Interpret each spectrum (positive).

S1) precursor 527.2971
149.0589 -- 20 <C9H9O2+>
159.0796 -- 5 <C11H11O+>
163.1108 -- 93 <C11H15O+>
205.1211 -- 9 <C13H17O2+>
305.1729 -- 4 <C18H25O4+>
365.1937 -- 26 <C20H29O6+>
470.1185 -- 14
471.1203 -- 5
471.2354 -- 12 <C27H35O7+ (loss of C4H8)>
527.2975 -- 100 <precursor>
Annotation?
Ion C31H43O7+, likely [M+H]+ of C31H42O7; structure open. Confidence 0.85. RT 19.4 min.
Structure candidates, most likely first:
- CC(C)(C)c1cc(CCC(=O)OCC2(COC(=O)CCc3ccc(O)c(C(C)(C)C)c3)COC2)ccc1O as [M+H]+ (in silico) 0.17
- CC(C)(C)c1cc(CCC(=O)OCC(CO)(CO)COC(=O)CCc2ccc(O)c(C(C)(C)C)c2)ccc1O as [M+H-H2O]+ 0.10
- something else 0.73

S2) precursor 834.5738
133.0853 -- 11 <C6H13O3+>
184.0726 -- 6
227.1996 -- 100 <C14H27O2+>
Identity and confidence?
[M+NH4]+ of C40H80O16; a weak lead is CCCCCCCCCCCC(=O)OCCOCCOCCOCCOCCOCCOCCOCCOCCOCCOCCOCCOCCOCCO or something close to it. Confidence 0.51. RT 13.7 min.
Structure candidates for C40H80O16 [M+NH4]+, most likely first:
- CCCCCCCCCCCC(=O)OCCOCCOCCOCCOCCOCCOCCOCCOCCOCCOCCOCCOCCOCCO 0.51
- something else 0.49

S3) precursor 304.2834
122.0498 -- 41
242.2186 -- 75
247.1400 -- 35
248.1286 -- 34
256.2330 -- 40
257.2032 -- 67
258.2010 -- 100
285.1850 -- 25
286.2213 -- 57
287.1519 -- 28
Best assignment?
Composition C17H38NO3+; not identified further. A better scan would help confirm this. Much of the strong signal is not assigned to this ion. RT 19.2 min.

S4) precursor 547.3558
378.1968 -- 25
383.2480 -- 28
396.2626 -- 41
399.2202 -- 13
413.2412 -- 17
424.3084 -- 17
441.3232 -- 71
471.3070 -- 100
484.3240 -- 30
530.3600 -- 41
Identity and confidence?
Candidate ion formulas, none certain: C28H55N2O4S2+, score 0.09. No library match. RT 18.0 min.

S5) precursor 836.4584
111.0434 -- 13 <C6H7O2+>
129.0539 -- 17 <C6H9O3+>
147.0642 -- 6 <C6H11O4+>
183.1004 -- 38 <C10H15O3+>
184.0723 -- 14 <C9H12O4+•>
201.1109 -- 100 <C10H17O4+>
255.1575 -- 39 <C14H23O4+>
273.1679 -- 22 <C14H25O5+>
401.2147 -- 19 <C20H33O8+>
What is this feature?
Ion C40H70NO17+, likely [M+NH4]+ of C40H66O17; structure open. Confidence 0.78. RT 17.9 min.
Structure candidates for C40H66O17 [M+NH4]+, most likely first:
- O=C(O)CCCCC(=O)OCCCCOC(=O)CCCCC(=O)OCCCCOC(=O)CCCCC(=O)OCCCCOC(=O)CCCCC(=O)OCCCCO (in silico) 0.20
- something else 0.80

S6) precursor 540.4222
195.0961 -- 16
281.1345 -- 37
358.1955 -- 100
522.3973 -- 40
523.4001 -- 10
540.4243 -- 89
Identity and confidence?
Ion formula probably C31H58NO6+. A better scan would help confirm this. Much of the strong signal is not assigned to this ion. RT 19.4 min.

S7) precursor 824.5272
103.0384 -- 100 <C4H7O3+>
121.0641 -- 6 <C8H9O+>
133.0851 -- 15 <C6H13O3+>
147.0643 -- 8 <C6H11O4+>
147.0796 -- 8 <C10H11O+>
165.0901 -- 6 <C10H13O2+>
247.2042 -- 19 <C17H27O+>
261.2195 -- 5 <C18H29O+>
291.2301 -- 20 <C19H31O2+>
305.2455 -- 6 <C20H33O2+>
Identity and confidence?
[M+NH4]+ of C41H74O15; best candidate, uncertain: CCCCCCCCCc1ccc(OCCOCCOCCOCCOCCOCCOCCOCCOCCOCCOCCOCCOCC(=O)O)cc1. Confidence 0.67. RT 15.0 min.
Structure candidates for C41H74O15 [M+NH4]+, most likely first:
- CCCCCCCCCc1ccc(OCCOCCOCCOCCOCCOCCOCCOCCOCCOCCOCCOCCOCC(=O)O)cc1 0.67
- CCC(C)CCC(CC)c1ccc(OCCOCCOCCOCCOCCOCCOCCOCCOCCOCCOCCOCCOCC(=O)O)cc1 0.07
- something else 0.26

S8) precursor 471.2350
107.0486 -- 38 <C7H7O+>
149.0586 -- 16 <C9H9O2+>
150.9181 -- 6
161.1931 -- 6
161.8539 -- 6
163.1107 -- 100 <C11H15O+>
268.8042 -- 7
309.1311 -- 7 <C16H21O6+>
333.6979 -- 6
471.2334 -- 10 <precursor>
Identity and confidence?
Ion C27H35O7+, likely [M+H]+ of C27H34O7; structure open. Confidence 0.72. RT 19.5 min.
Structure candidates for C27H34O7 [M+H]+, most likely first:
- CC(C)(C)c1cc(CCC(=O)OCC2(COC(=O)CCc3ccc(O)cc3)COC2)ccc1O (in silico) 0.17
- something else 0.83

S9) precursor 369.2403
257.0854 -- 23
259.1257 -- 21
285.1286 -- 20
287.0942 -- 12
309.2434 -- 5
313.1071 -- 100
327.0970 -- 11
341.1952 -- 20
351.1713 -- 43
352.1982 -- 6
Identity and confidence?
Composition C24H33O3+; not identified further. A better scan would help confirm this. Much of the strong signal is not assigned to this ion. RT 19.1 min.

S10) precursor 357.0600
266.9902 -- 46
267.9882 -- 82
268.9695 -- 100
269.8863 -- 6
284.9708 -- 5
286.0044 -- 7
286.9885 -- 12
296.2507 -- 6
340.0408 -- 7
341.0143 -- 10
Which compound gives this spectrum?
Reads as inorganic or metal-containing ion. A better scan would help confirm this. Confidence 0.73. RT 19.7 min.

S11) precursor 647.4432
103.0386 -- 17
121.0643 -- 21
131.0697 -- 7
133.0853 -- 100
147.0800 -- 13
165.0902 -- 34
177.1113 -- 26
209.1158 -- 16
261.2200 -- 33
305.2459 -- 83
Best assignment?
Small ions: 133.0853 C6H13O3+, 131.0697 C6H11O3+, 121.0643 C8H9O+, 103.0386 C4H7O3+. Often a marker: 133.0853 (polyethylene glycol unit); isomers are possible. No formula scored well. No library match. RT 15.9 min.

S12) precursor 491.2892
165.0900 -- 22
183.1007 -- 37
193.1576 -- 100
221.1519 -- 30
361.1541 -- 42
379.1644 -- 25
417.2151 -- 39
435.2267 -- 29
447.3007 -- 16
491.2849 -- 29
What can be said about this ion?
Mass differences fit CO2 to 447.3007, C4H8 to 435.2267. Candidate ion formulas, none certain: C28H44O5P+, score 0.50. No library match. RT 19.2 min.

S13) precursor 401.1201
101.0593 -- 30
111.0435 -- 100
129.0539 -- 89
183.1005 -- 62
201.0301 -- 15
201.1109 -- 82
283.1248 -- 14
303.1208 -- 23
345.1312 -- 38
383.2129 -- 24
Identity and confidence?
Small ions: 129.0539 C6H9O3+, 111.0435 C6H7O2+, 101.0593 C5H9O2+. No formula scored well. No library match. RT 13.5 min.

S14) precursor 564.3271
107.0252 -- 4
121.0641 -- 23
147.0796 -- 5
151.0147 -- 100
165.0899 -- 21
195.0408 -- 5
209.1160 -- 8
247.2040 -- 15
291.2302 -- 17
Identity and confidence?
Candidate ion formulas, none certain: C27H51NO9P+, score 0.75. If right, neutral C27H50NO9P, [M+H]+. If C27H51NO9P+: assigned ions: 291.2302 C19H31O2+, 247.2040 C17H27O+, 209.1160 C12H17O3+, 195.0408 C6H12O5P+, 165.0899 C10H13O2+, 151.0147 C4H8O4P+, 147.0796 C10H11O+, 121.0641 C8H9O+. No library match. RT 18.0 min.

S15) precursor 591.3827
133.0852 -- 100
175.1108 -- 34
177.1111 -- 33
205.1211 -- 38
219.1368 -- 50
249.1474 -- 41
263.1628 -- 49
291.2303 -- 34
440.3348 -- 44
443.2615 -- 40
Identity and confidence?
Small ions: 133.0852 C6H13O3+. Often a marker: 133.0852 (polyethylene glycol unit); isomers are possible. Candidate ion formulas, none certain: C32H56NaO8+, score 0.16; C29H55N2O10+, score 0.10. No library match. RT 17.5 min.

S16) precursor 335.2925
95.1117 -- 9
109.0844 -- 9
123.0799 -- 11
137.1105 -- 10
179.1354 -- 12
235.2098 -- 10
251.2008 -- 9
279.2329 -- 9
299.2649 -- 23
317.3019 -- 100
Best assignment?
Composition C22H39O2+; not identified further. A better scan would help confirm this. Much of the strong signal is not assigned to this ion. RT 18.7 min.

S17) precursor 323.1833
101.0595 -- 6 <C5H9O2+>
107.0489 -- 4 <C7H7O+>
149.0589 -- 10 <C9H9O2+>
161.0801 -- 16 <C7H13O4+>
163.1109 -- 60 <C11H15O+>
267.1212 -- 18 <C14H19O5+ (loss of C4H8)>
323.1834 -- 100 <precursor>
Which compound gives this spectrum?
Ion formula probably C18H27O5+. Confidence 0.60. RT 19.5 min.
Structure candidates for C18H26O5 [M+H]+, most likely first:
- CC(C)(C)c1cc(CCC(=O)OCC2(CO)COC2)ccc1O (in silico) 0.14
- something else 0.86

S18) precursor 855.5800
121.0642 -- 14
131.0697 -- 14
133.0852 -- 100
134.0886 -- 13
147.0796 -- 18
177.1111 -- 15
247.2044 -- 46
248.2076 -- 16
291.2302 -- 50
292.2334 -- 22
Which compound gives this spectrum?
Small ions: 133.0852 C6H13O3+, 131.0697 C6H11O3+, 121.0642 C8H9O+. Often a marker: 133.0852 (polyethylene glycol unit); isomers are possible. No formula scored well. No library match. RT 13.9 min.

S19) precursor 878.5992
133.0852 -- 11 <C6H13O3+>
227.1994 -- 100 <C14H27O2+>
What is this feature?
Likely CCCCCCCCCCCC(=O)OCCOCCOCCOCCOCCOCCOCCOCCOCCOCCOCCOCCOCCOCCOCCO or a close isomer (C42H84O17, [M+NH4]+). Likely class: Fatty Acyls. Confidence 0.75. RT 13.5 min.
Structure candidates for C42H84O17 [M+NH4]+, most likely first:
- CCCCCCCCCCCC(=O)OCCOCCOCCOCCOCCOCCOCCOCCOCCOCCOCCOCCOCCOCCOCCO 0.75
- something else 0.25

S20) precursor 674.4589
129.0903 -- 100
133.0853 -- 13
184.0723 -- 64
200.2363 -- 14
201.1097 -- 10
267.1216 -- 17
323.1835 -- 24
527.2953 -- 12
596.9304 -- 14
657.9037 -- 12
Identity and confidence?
Small ions: 133.0853 C6H13O3+, 129.0903 C7H13O2+. No formula scored well. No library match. RT 19.3 min.

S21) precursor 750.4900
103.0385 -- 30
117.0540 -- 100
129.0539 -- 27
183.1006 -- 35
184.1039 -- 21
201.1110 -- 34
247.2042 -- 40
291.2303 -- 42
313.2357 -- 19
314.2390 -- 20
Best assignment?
Small ions: 129.0539 C6H9O3+, 117.0540 C5H9O3+, 103.0385 C4H7O3+. No formula scored well. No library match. RT 16.3 min.

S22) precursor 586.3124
133.0642 -- 8 <C9H9O+>
135.0798 -- 100 <C9H11O+>
173.0952 -- 9 <C12H13O+>
191.1058 -- 29 <C12H15O2+>
285.1472 -- 22 <C18H21O3+>
325.1783 -- 25 <C21H25O3+>
419.2195 -- 6 <C27H31O4+>
569.2868 -- 12 <C36H41O6+ (loss of NH3)>
What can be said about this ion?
[M+NH4]+ of C36H40O6; a weak lead is CC(C)(c1ccc(O)cc1)c1ccc(OCC(O)COc2ccc(C(C)(C)c3ccc(OCC4CO4)cc3)cc2)cc1 or something close to it. Likely class: Benzene and substituted derivatives. Confidence 0.50. RT 13.8 min.
Structure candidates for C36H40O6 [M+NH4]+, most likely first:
- CC(C)(c1ccc(O)cc1)c1ccc(OCC(O)COc2ccc(C(C)(C)c3ccc(OCC4CO4)cc3)cc2)cc1 0.22
- CC1(C)c2ccc(cc2)OCC(O)COc2ccc(cc2)C(C)(C)c2ccc(cc2)OCC(O)COc2ccc1cc2 0.22
- something else 0.56

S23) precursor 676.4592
121.0639 -- 20 <C8H9O+>
131.0696 -- 38 <C6H11O3+>
133.0853 -- 70 <C6H13O3+>
147.0795 -- 15 <C10H11O+>
165.0899 -- 31 <C10H13O2+>
177.1113 -- 15 <C8H17O4+>
209.1152 -- 15 <C12H17O3+>
247.2042 -- 71 <C17H27O+>
273.2199 -- 12 <C19H29O+>
291.2302 -- 100 <C19H31O2+>
Annotation?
[M+NH4]+ of C35H62O11; a weak lead is CCCCCCCCCc1ccc(OCCOCCOCCOCCOCCOCCOCCOCCOCCOCC=O)cc1 or something close to it. Likely class: Phenol ethers. Confidence 0.52. RT 15.9 min.
Structure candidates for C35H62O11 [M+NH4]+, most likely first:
- CCCCCCCCCc1ccc(OCCOCCOCCOCCOCCOCCOCCOCCOCCC(=O)OC)cc1 0.30
- CCCCCCCCCc1ccc(OCCOCCOCCOCCOCCOCCOCCOCCOCCOC(C)=O)cc1 0.16
- CCCCCCCCCc1ccc(OCCOCCOCCOCCOCCOCCOCCOCCOCCOCC=O)cc1 0.05
- something else 0.49

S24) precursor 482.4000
133.0851 -- 100
177.1108 -- 24
195.1217 -- 7 <C8H19O5+>
239.1477 -- 9 <C10H23O6+>
283.1737 -- 32 <C12H27O7+>
341.2917 -- 15
Annotation?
Ion C25H56NO7+, likely [M+NH4]+ of C25H52O7; structure open. A better scan would help confirm this. Confidence 0.70. RT 18.5 min.
Structure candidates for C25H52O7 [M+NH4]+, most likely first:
- CCCCCCCCCCCCCOCCOCCOCCOCCOCCOCCO 0.17
- CCCCCCCCCCCC(C)OCCOCCOCCOCCOCCOCCO (in silico) 0.06
- something else 0.77

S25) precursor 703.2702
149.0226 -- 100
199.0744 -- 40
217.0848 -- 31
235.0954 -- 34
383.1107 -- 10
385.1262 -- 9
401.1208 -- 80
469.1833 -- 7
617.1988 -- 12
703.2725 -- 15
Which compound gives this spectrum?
Candidate ion formulas, none certain: C39H43O12+, score 0.64. If right, neutral C39H42O12, [M+H]+. If C39H43O12+: assigned ions: 617.1988 C34H33O11+, 469.1833 C26H29O8+, 401.1208 C21H21O8+, 385.1262 C21H21O7+, 383.1107 C21H19O7+, 235.0954 C13H15O4+, 217.0848 C13H13O3+, 199.0744 C13H11O2+, 149.0226 C8H5O3+. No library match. RT 18.1 min.

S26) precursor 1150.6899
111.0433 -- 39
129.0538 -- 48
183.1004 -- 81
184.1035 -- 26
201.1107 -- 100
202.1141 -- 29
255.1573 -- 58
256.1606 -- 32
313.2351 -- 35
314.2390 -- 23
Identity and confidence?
Small ions: 129.0538 C6H9O3+. No formula scored well. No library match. RT 17.8 min.

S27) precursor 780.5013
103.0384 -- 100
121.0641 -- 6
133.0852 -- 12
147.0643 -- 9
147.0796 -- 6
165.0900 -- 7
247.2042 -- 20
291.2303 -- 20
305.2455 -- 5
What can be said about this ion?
Small ions: 133.0852 C6H13O3+, 121.0641 C8H9O+, 103.0384 C4H7O3+. No formula scored well. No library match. RT 15.3 min.

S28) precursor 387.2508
99.0437 -- 17 <C5H7O2+>
229.1214 -- 36 <C15H17O2+>
233.1522 -- 100 <C15H21O2+>
270.2771 -- 38
285.1828 -- 37 <C19H25O2+>
315.2286 -- 37
341.2070 -- 45
351.2028 -- 19
370.2717 -- 25
387.2496 -- 91 <precursor>
What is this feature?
Ion formula probably C24H35O4+. Confidence 0.75. RT 18.9 min.

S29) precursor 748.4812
111.0434 -- 39 <C6H7O2+>
129.0539 -- 53 <C6H9O3+>
147.0642 -- 16 <C6H11O4+>
183.1005 -- 93 <C10H15O3+>
184.0724 -- 16 <C9H12O4+•>
201.1109 -- 95 <C10H17O4+>
255.1575 -- 52 <C14H23O4+>
273.1680 -- 47 <C14H25O5+>
313.2357 -- 100 <C18H33O4+>
401.2148 -- 13 <C20H33O8+>
Which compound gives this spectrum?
Ion C38H70NO13+, likely [M+NH4]+ of C38H66O13; structure open. Confidence 0.84. RT 16.3 min.

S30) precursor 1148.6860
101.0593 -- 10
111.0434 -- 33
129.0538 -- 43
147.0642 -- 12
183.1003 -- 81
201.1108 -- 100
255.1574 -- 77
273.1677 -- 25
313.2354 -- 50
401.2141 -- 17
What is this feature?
Small ions: 129.0538 C6H9O3+, 111.0434 C6H7O2+, 101.0593 C5H9O2+. No formula scored well. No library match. RT 17.8 min.

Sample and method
Organism or sample type: Homo sapiens
Mass spectrometer: LTQ Orbitrap Velos
Preparation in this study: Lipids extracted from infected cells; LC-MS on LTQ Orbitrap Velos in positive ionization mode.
Sample metadata: method: lipidomics, positive ionization, LTQ Orbitrap Velos; material: cells; strain: 2B4; treatment: mock infection; time: 48 h post-infection; dose: MOI 5
Dataset: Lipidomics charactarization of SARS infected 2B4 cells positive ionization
